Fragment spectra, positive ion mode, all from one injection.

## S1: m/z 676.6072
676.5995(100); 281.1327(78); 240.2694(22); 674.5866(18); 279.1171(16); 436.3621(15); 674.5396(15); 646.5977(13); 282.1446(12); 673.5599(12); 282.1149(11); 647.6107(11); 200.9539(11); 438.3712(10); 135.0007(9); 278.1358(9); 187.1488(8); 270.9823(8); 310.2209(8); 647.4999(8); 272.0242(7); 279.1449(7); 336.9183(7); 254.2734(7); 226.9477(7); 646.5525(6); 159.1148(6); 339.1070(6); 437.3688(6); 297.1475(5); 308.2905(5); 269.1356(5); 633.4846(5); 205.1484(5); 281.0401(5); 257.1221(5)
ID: Precursor loses CH2O to 646.5977. Formula candidates: C39H82NO7+ (60% of fragment height). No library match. tR 664 s.

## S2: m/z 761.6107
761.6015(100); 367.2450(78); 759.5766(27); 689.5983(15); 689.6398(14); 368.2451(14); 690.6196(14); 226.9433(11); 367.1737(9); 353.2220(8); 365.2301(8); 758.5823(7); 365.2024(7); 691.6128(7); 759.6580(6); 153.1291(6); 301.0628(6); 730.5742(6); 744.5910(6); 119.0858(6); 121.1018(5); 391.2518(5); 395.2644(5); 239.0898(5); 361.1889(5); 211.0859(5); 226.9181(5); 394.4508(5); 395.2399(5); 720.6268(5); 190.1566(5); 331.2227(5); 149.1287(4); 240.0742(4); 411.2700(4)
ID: By mass alone: 121.1018 C9H13+, 119.0858 C9H11+. Formula: undetermined. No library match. tR 684 s.

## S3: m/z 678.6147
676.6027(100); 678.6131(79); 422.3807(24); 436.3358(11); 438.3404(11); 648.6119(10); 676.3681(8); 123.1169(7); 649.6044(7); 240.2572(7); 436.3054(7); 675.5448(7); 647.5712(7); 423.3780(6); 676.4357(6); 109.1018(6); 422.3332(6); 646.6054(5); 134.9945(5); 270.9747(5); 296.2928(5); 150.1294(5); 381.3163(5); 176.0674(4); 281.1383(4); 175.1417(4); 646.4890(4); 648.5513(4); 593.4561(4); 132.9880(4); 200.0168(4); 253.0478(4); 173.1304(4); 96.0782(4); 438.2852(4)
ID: By mass alone: 123.1169 C9H15+, 109.1018 C8H13+. Formula: undetermined. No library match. tR 690 s.

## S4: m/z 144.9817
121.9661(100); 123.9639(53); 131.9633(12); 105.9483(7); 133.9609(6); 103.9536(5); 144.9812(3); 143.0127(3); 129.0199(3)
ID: Reads as inorganic or metal-containing ion. Estimated probability 0.80. tR 705 s.

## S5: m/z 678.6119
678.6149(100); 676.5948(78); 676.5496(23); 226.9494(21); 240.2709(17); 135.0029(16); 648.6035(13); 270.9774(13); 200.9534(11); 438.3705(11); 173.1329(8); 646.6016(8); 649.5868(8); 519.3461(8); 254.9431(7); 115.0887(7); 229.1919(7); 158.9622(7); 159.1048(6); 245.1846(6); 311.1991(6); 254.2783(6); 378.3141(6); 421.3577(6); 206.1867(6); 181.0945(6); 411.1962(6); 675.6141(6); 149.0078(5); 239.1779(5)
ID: Precursor loses CH2O to 648.6035. By mass alone: 173.1329 C13H17+. Formula: undetermined. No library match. tR 723 s.

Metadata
Source given for the study: animalia
MS platform: maXis
Preparation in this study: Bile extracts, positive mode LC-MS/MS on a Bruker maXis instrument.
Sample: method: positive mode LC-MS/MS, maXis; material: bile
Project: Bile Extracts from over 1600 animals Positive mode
